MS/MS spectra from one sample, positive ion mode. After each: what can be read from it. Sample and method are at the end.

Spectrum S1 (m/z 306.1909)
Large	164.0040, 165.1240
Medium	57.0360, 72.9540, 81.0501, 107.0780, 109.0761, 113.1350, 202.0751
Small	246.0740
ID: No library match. No formula scored well. Observed at 4.1 min.

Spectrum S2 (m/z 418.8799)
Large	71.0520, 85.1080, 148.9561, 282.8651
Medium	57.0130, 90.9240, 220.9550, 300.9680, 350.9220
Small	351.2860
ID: Likely inorganic or metal-containing ion. Confidence 0.65. Observed at 4.2 min.

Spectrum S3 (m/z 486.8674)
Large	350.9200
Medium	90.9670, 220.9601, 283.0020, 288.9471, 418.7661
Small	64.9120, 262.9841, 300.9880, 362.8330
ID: Likely inorganic or metal-containing ion. Confidence 0.65. Observed at 4.2 min.

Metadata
Organism: Homo sapiens
Instrument: Orbitrap Eclipse
Study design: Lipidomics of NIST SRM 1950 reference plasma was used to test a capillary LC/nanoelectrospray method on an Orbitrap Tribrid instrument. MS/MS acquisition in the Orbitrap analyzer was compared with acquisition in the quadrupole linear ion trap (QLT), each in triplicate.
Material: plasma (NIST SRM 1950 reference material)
Method: MS/MS in quadrupole linear ion trap
Study: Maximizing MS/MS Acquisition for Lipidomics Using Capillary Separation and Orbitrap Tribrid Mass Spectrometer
